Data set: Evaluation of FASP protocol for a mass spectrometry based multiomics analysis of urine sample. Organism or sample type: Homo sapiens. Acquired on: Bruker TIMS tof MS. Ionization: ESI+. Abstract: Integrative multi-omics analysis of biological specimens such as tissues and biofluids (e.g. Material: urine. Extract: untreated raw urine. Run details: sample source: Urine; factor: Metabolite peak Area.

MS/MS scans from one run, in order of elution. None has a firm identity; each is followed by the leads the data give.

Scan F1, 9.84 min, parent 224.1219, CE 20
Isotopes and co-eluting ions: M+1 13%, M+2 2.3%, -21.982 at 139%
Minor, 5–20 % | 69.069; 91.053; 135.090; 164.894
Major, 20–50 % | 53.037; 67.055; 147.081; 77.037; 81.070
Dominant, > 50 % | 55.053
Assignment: Fragments with one fitting formula: 81.070 C6H9+, 69.069 C5H9+, 67.055 C5H7+, 55.053 C4H7+. No formula scored well. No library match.

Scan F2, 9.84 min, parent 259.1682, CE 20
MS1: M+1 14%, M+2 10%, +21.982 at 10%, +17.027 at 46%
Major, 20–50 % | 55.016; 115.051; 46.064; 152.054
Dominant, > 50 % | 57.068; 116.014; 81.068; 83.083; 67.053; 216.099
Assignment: Fragments with one fitting formula: 57.068 C4H9+, 55.016 C3H3O+, 46.064 C2H8N+. No formula scored well. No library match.

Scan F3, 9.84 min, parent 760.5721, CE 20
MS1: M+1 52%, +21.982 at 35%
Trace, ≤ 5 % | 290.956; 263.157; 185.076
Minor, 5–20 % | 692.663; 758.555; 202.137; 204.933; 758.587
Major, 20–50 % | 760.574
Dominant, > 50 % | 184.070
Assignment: Composition C42H83NO8P+; not identified further. A better scan would help confirm this.

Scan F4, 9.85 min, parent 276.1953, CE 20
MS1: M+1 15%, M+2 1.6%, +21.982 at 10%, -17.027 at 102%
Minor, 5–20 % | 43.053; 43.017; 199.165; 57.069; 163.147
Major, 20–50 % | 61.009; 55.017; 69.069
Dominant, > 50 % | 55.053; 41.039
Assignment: Best ion formula, uncertain: C17H26NO2+. This ion alone may not settle the call.
Peaks:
  163.147 C12H19+ loss of C5H7NO2
  69.069 C5H9+
  57.069 C4H9+
  55.053 C4H7+
  55.017 C3H3O+
  43.053 C3H7+
  43.017 C2H3O+
  41.039 C3H5+

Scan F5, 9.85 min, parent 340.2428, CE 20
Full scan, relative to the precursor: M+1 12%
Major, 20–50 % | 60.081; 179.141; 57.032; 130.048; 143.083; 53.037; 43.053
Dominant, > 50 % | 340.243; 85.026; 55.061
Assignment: Best ion formula, uncertain: C19H34NO4+. A better scan would help confirm this.
Peaks:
  340.243 C19H34NO4+ (precursor)
  179.141 C12H19O+ loss of C7H15NO3
  143.083 C11H11+ loss of C8H23NO4
  130.048 C5H8NO3+
  85.026 C4H5O2+
  60.081 C3H10N+
  57.032 C3H5O+
  53.037 C4H5+
  43.053 C3H7+

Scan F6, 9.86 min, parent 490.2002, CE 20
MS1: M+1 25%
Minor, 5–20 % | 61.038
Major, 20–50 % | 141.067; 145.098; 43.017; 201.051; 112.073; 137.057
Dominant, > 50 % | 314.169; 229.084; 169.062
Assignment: Mass differences fit C6H8O6 to 314.169. Fragments with one fitting formula: 43.017 C2H3O+. No formula scored well. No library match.

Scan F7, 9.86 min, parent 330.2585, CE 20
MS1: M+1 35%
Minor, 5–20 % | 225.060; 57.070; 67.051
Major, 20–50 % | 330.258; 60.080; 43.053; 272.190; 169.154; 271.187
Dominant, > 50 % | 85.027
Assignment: A weak lead: CAR 11:0, C18H35NO4, [M+H]+. A better scan would help confirm this.
Peaks:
  330.258 C18H36NO4+ (precursor)
  271.187 C15H27O4+ loss of C3H9N
  85.027 C4H5O2+
  60.080 C3H10N+
  57.070 C4H9+
  43.053 C3H7+

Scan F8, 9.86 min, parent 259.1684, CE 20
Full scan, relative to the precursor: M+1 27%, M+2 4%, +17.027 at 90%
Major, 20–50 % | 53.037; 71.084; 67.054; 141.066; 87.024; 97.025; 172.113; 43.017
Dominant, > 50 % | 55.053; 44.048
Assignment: Best ion formula, uncertain: C15H24NaO2+. This ion alone may not settle the call.
Peaks:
  97.025 C3H6NaO2+ loss of C12H18
  71.084 C5H11+ loss of C10H13NaO2
  67.054 C5H7+ loss of C10H17NaO2
  55.053 C4H7+
  43.017 C2H3O+

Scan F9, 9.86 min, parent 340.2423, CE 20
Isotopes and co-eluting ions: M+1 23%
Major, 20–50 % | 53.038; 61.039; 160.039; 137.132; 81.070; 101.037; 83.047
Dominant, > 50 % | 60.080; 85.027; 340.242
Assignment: Best ion formula, uncertain: C19H34NO4+. A better scan would help confirm this.
Peaks:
  137.132 C10H17+
  101.037 C8H5+
  85.027 C4H5O2+
  81.070 C6H9+
  60.080 C3H10N+
  53.038 C4H5+

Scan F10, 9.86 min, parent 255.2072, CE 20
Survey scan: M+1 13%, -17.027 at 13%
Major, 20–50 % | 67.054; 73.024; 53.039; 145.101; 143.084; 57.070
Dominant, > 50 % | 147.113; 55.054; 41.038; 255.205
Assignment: Fragments with one fitting formula: 57.070 C4H9+, 55.054 C4H7+, 53.039 C4H5+, 41.038 C3H5+. Ranked ion formulas (unconfirmed): C14H27N2O2+ (score 0.10, explains 73%). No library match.

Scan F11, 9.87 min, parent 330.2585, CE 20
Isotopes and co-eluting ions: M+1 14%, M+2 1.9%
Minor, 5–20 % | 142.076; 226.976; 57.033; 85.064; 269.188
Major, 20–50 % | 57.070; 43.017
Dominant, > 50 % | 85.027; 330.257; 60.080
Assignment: Fragments with one fitting formula: 60.080 C3H10N+, 57.070 C4H9+, 57.033 C3H5O+, 43.017 C2H3O+. Ranked ion formulas (unconfirmed): C18H36NO4+ (score 0.32, explains 63%). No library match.

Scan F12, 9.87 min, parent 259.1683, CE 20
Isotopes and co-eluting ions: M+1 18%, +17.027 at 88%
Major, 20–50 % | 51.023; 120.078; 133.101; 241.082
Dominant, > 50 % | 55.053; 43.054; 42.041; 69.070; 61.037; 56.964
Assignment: Best ion formula, uncertain: C17H23O2+.
Peaks:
  133.101 C10H13+ loss of C7H10O2
  69.070 C5H9+ loss of C12H14O2
  55.053 C4H7+
  51.023 C4H3+
  43.054 C3H7+
Possible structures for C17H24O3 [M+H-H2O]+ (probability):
  cyclandelate, CC1CC(OC(=O)C(O)c2ccccc2)CC(C)(C)C1: 0.26
  other: 0.74

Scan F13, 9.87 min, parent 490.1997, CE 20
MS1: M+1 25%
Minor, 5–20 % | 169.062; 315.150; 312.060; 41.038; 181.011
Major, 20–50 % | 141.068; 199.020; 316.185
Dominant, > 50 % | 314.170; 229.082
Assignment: Mass differences fit C6H8O6 to 314.170. Fragments with one fitting formula: 41.038 C3H5+. Ranked ion formulas (unconfirmed): C20H32N3O11+ (score 0.12, explains 100%). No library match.

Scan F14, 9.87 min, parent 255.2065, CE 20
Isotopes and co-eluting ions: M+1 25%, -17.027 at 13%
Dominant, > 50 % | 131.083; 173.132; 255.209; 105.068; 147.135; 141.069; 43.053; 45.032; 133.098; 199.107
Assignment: Best ion formula, uncertain: C19H27+. May be an in-source fragment. Much of the strong signal is not assigned to this ion.

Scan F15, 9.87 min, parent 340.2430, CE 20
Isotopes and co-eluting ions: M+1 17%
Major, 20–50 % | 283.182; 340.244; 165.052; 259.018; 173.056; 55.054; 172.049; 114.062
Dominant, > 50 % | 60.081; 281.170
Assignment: A weak lead: CAR 12:2, C19H33NO4, [M+H]+. A better scan would help confirm this.
Peaks:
  340.244 C19H34NO4+ (precursor)
  281.170 C16H25O4+ loss of C3H9N
  60.081 C3H10N+
  55.054 C4H7+
